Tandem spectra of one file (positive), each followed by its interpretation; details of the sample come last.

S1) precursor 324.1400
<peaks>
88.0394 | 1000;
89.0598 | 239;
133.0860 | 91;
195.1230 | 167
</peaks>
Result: Fragments with one fitting formula: 133.0860 C6H13O3+, 89.0598 C4H9O2+, 88.0394 C3H6NO2+. Commonly read as 89.0598 (polyethylene glycol unit), though other structures fit. Ranked ion formulas (unconfirmed): C11H22N3O8+ 0.35. RT 632 s.

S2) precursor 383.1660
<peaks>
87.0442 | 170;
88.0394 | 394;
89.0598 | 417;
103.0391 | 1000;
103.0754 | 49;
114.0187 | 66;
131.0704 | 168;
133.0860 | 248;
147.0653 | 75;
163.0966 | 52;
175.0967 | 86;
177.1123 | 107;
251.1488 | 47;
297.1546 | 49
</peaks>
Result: Ranked ion formulas (unconfirmed): C14H27N2O10+ 0.72. The first would be C14H26N2O10 as [M+H]+. Assuming C14H27N2O10+: main product ions: 297.1546 C12H25O8+, 251.1488 C11H23O6+, 177.1123 C8H17O4+, 175.0967 C8H15O4+, 163.0966 C7H15O4+, 147.0653 C6H11O4+, 133.0860 C6H13O3+, 131.0704 C6H11O3+, 114.0187 C4H4NO3+, 103.0754 C5H11O2+, 103.0391 C4H7O3+, 89.0598 C4H9O2+, 88.0394 C3H6NO2+, 87.0442 C4H7O2+. RT 681 s.

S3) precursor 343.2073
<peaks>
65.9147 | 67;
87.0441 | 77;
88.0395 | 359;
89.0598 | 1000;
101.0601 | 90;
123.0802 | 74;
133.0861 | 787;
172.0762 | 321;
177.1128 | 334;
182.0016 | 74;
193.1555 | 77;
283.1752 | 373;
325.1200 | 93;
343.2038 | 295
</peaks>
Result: [M+NH4]+ of C13H27NO8; best candidate, uncertain: NC(=O)OCCOCCOCCOCCOCCOCCO. Class: Carboxylic acids and derivatives. Estimated probability 0.59. RT 650 s.
Structure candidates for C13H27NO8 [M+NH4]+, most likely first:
- 0.59 NC(=O)OCCOCCOCCOCCOCCOCCO
- 0.41 none of these
Annotated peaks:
- 283.1752 = C12H27O7+
- 193.1555 = C8H21N2O3+
- 177.1128 = C8H17O4+
- 172.0762 = C11H10NO+
- 133.0861 = C6H13O3+
- 123.0802 = C8H11O+
- 101.0601 = C5H9O2+
- 89.0598 = C4H9O2+
- 88.0395 = C3H6NO2+
- 87.0441 = C4H7O2+

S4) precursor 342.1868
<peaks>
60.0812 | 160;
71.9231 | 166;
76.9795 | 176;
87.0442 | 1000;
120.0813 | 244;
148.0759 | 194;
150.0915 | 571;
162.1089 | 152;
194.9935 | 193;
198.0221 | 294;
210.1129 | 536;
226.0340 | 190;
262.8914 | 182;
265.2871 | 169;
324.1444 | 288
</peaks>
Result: Fragments with one fitting formula: 150.0915 C9H12NO+, 120.0813 C8H10N+, 87.0442 C4H7O2+, 60.0812 C3H10N+. Commonly read as 120.0813 (phenylalanine immonium), though other structures fit. Ranked ion formulas (unconfirmed): C12H28N3O8+ 0.15. RT 642 s.

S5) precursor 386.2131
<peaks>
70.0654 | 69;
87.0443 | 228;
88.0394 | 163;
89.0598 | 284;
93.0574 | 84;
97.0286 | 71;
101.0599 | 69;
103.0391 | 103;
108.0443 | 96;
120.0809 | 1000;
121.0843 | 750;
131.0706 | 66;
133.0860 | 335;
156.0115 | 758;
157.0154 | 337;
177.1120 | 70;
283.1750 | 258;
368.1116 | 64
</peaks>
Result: Ion formula probably C14H32N3O9+. This ion alone may not settle the call. Estimated probability 0.76. RT 675 s.
Annotated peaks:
- 283.1750 = C12H27O7+
- 177.1120 = C8H17O4+
- 133.0860 = C6H13O3+
- 131.0706 = C6H11O3+
- 120.0809 = C8H10N+
- 108.0443 = C6H6NO+
- 103.0391 = C4H7O3+
- 101.0599 = C5H9O2+
- 97.0286 = C5H5O2+
- 89.0598 = C4H9O2+
- 88.0394 = C3H6NO2+
- 87.0443 = C4H7O2+
- 70.0654 = C4H8N+

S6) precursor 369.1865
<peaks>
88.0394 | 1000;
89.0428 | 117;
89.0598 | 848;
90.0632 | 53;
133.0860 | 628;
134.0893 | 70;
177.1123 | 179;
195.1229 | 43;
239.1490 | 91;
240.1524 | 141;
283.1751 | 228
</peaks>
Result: Likely formula C14H28N2O9 ([M+H]+, ion C14H29N2O9+). Class: Carboxylic acids and derivatives. Estimated probability 0.82. RT 665 s.
Structure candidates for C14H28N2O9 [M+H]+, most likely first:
- 0.21 NC(=O)NC(=O)OCCOCCOCCOCCOCCOCCO (in silico)
- 0.79 none of these
Annotated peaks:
- 283.1751 = C12H27O7+
- 239.1490 = C10H23O6+
- 195.1229 = C8H19O5+
- 177.1123 = C8H17O4+
- 133.0860 = C6H13O3+
- 89.0598 = C4H9O2+
- 88.0394 = C3H6NO2+

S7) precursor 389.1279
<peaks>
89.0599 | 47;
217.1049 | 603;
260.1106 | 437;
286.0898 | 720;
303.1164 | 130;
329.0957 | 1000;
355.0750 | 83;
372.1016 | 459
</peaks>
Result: Ion formula probably C18H21N4O4S+. Estimated probability 0.79. RT 654 s.
Annotated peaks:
- 372.1016 = C18H18N3O4S+
- 329.0957 = C17H17N2O3S+
- 303.1164 = C16H19N2O2S+
- 286.0898 = C16H16NO2S+
- 260.1106 = C15H18NOS+
- 217.1049 = C14H17S+

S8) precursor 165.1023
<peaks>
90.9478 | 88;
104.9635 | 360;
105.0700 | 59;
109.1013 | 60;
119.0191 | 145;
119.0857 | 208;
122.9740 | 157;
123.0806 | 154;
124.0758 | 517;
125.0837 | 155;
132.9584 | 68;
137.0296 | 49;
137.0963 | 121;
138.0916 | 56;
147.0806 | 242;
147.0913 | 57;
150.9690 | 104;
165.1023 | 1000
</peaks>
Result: The ion is C9H13N2O+. RT 681 s.

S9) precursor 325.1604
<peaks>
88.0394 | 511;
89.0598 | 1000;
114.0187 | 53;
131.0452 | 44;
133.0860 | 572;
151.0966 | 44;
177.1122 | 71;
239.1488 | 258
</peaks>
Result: Ranked ion formulas (unconfirmed): C12H25N2O8+ 0.89. Assuming C12H25N2O8+: peaks explained: 239.1488 C10H23O6+, 177.1122 C8H17O4+, 151.0966 C6H15O4+, 133.0860 C6H13O3+, 131.0452 C4H7N2O3+, 114.0187 C4H4NO3+, 89.0598 C4H9O2+, 88.0394 C3H6NO2+. RT 664 s.

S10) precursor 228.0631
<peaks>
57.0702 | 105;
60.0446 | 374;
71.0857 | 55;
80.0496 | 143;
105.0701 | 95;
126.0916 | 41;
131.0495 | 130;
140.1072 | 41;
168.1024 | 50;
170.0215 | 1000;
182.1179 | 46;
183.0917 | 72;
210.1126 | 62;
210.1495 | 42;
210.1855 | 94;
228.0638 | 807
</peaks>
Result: Fragments with one fitting formula: 105.0701 C8H9+, 80.0496 C5H6N+, 71.0857 C5H11+, 60.0446 C2H6NO+, 57.0702 C4H9+. Ranked ion formulas (unconfirmed): C6H15NO6P+ 0.19. RT 641 s.

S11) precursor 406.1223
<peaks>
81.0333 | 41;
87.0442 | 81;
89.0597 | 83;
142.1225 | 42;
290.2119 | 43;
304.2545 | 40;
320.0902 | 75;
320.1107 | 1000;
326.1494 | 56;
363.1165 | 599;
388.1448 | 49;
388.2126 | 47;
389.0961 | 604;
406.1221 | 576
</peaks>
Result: Mass differences fit NH3 to 389.0961, HNCO to 363.1165. Ranked ion formulas (unconfirmed): C22H20N3O3S+ 0.72; C17H25N3NaO3S2+ 0.14; C16H19F3N3O6+ 0.14. Assuming C22H20N3O3S+: assigned ions: 389.0961 C22H17N2O3S+, 363.1165 C21H19N2O2S+, 320.1107 C20H18NOS+, 87.0442 C4H7O2+, 81.0333 C5H5O+. RT 661 s.

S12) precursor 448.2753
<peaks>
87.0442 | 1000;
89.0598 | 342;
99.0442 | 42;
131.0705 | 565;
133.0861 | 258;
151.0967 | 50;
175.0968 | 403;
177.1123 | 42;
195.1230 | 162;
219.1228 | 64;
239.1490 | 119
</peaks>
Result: Ion formula probably C18H42NO11+. Estimated probability 0.66. RT 680 s.
Annotated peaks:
- 239.1490 = C10H23O6+
- 219.1228 = C10H19O5+
- 195.1230 = C8H19O5+
- 177.1123 = C8H17O4+
- 175.0968 = C8H15O4+
- 151.0967 = C6H15O4+
- 133.0861 = C6H13O3+
- 131.0705 = C6H11O3+
- 99.0442 = C5H7O2+
- 89.0598 = C4H9O2+
- 87.0442 = C4H7O2+

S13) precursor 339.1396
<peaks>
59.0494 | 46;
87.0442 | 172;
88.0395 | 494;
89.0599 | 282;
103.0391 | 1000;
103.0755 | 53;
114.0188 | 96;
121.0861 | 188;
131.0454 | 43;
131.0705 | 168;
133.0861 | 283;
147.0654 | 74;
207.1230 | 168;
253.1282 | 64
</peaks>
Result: Ranked ion formulas (unconfirmed): C12H23N2O9+ 0.78. The first would be C12H22N2O9 as [M+H]+. Assuming C12H23N2O9+: assigned ions: 253.1282 C10H21O7+, 207.1230 C9H19O5+, 147.0654 C6H11O4+, 133.0861 C6H13O3+, 131.0705 C6H11O3+, 131.0454 C4H7N2O3+, 121.0861 C5H13O3+, 114.0188 C4H4NO3+, 103.0755 C5H11O2+, 103.0391 C4H7O3+, 89.0599 C4H9O2+, 88.0395 C3H6NO2+, 87.0442 C4H7O2+, 59.0494 C3H7O+. RT 650 s.

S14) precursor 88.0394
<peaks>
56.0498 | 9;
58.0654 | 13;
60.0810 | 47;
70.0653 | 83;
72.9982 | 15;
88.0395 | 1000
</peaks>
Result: Ion formula probably C3H6NO2+. RT 659 s.

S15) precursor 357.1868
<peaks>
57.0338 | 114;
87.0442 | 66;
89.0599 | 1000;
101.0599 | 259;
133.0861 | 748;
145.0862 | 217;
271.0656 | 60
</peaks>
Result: Fragments with one fitting formula: 145.0862 C7H13O3+, 133.0861 C6H13O3+, 101.0599 C5H9O2+, 89.0599 C4H9O2+, 87.0442 C4H7O2+, 57.0338 C3H5O+. Commonly read as 133.0861 (polyethylene glycol unit), 89.0599 (polyethylene glycol unit), though other structures fit. RT 655 s.

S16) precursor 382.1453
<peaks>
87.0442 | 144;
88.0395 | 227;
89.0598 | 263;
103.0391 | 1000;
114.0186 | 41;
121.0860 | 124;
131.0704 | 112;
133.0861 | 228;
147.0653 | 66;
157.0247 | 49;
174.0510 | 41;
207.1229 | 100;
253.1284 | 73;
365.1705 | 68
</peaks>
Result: Ranked ion formulas (unconfirmed): C13H24N3O10+ 0.60. The first would be C13H23N3O10 as [M+H]+. Assuming C13H24N3O10+: main product ions: 253.1284 C10H21O7+, 207.1229 C9H19O5+, 174.0510 C5H8N3O4+, 157.0247 C5H5N2O4+, 147.0653 C6H11O4+, 133.0861 C6H13O3+, 131.0704 C6H11O3+, 121.0860 C5H13O3+, 114.0186 C4H4NO3+, 103.0391 C4H7O3+, 89.0598 C4H9O2+, 88.0395 C3H6NO2+, 87.0442 C4H7O2+. RT 677 s.

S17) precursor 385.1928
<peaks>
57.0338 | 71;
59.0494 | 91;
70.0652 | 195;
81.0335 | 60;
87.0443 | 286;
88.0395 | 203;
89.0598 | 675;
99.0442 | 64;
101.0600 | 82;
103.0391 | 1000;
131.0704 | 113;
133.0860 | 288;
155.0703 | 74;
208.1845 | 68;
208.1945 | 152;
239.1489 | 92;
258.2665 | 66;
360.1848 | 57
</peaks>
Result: Fragments with one fitting formula: 155.0703 C8H11O3+, 133.0860 C6H13O3+, 131.0704 C6H11O3+, 103.0391 C4H7O3+, 101.0600 C5H9O2+, 99.0442 C5H7O2+, 89.0598 C4H9O2+, 88.0395 C3H6NO2+, 87.0443 C4H7O2+, 81.0335 C5H5O+, 70.0652 C4H8N+, 59.0494 C3H7O+, 57.0338 C3H5O+. Commonly read as 133.0860 (polyethylene glycol unit), 89.0598 (polyethylene glycol unit), 70.0652 (proline immonium), though other structures fit. RT 659 s.

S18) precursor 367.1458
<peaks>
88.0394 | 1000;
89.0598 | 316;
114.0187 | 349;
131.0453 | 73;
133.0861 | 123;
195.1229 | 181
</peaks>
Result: Fragments with one fitting formula: 133.0861 C6H13O3+, 114.0187 C4H4NO3+, 89.0598 C4H9O2+, 88.0394 C3H6NO2+. Commonly read as 89.0598 (polyethylene glycol unit), though other structures fit. Ranked ion formulas (unconfirmed): C12H23N4O9+ 0.39. RT 651 s.

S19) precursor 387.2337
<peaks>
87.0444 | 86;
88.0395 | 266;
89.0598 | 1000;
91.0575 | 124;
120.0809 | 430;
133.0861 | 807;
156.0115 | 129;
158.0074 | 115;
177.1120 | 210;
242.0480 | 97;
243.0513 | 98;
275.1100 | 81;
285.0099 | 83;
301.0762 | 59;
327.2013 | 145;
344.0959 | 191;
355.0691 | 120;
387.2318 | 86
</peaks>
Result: Fragments with one fitting formula: 133.0861 C6H13O3+, 120.0809 C8H10N+, 89.0598 C4H9O2+, 88.0395 C3H6NO2+, 87.0444 C4H7O2+. Commonly read as 133.0861 (polyethylene glycol unit), 120.0809 (phenylalanine immonium), 89.0598 (polyethylene glycol unit), though other structures fit. RT 681 s.

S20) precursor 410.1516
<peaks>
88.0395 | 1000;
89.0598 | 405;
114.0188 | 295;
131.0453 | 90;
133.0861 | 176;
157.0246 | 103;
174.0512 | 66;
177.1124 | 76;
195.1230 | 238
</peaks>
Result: Fragments with one fitting formula: 133.0861 C6H13O3+, 114.0188 C4H4NO3+, 89.0598 C4H9O2+, 88.0395 C3H6NO2+. Commonly read as 133.0861 (polyethylene glycol unit), 89.0598 (polyethylene glycol unit), though other structures fit. RT 678 s.

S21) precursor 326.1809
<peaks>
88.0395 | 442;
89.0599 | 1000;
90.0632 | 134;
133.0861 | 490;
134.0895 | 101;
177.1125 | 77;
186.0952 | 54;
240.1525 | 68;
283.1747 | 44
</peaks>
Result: [M+H]+ of C13H27NO8; best candidate, uncertain: NC(=O)OCCOCCOCCOCCOCCOCCO. Estimated probability 0.66. RT 650 s.
Structure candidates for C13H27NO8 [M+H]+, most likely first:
- 0.66 NC(=O)OCCOCCOCCOCCOCCOCCO
- 0.34 none of these
Annotated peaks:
- 283.1747 = C12H27O7+
- 177.1125 = C8H17O4+
- 133.0861 = C6H13O3+
- 89.0599 = C4H9O2+
- 88.0395 = C3H6NO2+

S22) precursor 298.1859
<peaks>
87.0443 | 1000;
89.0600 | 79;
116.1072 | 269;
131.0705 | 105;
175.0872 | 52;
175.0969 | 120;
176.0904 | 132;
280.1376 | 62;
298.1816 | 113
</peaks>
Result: Ion formula probably C12H28NO7+. Estimated probability 0.57. RT 648 s.
Annotated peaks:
- 131.0705 = C6H11O3+
- 116.1072 = C6H14NO+
- 89.0600 = C4H9O2+
- 87.0443 = C4H7O2+

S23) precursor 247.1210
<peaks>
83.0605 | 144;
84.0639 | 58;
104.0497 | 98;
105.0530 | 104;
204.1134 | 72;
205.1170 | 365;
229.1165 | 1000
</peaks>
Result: Fragments with one fitting formula: 104.0497 C7H6N+, 83.0605 C4H7N2+. RT 653 s.

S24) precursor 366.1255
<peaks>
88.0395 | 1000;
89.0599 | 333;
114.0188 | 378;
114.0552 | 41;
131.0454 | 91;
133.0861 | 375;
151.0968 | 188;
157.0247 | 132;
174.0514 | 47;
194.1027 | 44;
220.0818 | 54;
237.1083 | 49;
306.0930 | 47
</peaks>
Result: Fragments with one fitting formula: 151.0968 C6H15O4+, 133.0861 C6H13O3+, 114.0188 C4H4NO3+, 89.0599 C4H9O2+, 88.0395 C3H6NO2+. Commonly read as 133.0861 (polyethylene glycol unit), 89.0599 (polyethylene glycol unit), though other structures fit. RT 644 s.

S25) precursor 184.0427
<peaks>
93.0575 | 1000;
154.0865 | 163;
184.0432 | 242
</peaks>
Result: Likely formula C8H9NO2S ([M+H]+, ion C8H10NO2S+). Estimated probability 0.71. RT 645 s.
Annotated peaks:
- 184.0432 = C8H10NO2S+ (precursor)
- 93.0575 = C6H7N+•

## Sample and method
Mass spectrometer: Q Exactive HF
Preparation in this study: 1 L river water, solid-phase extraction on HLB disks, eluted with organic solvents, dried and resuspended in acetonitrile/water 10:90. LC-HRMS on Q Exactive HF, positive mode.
Method: LC-HRMS Q Exactive HF, positive mode
Setting: river, Luxembourg monitoring
Extract: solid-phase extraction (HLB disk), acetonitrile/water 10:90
Material: river surface water
Title: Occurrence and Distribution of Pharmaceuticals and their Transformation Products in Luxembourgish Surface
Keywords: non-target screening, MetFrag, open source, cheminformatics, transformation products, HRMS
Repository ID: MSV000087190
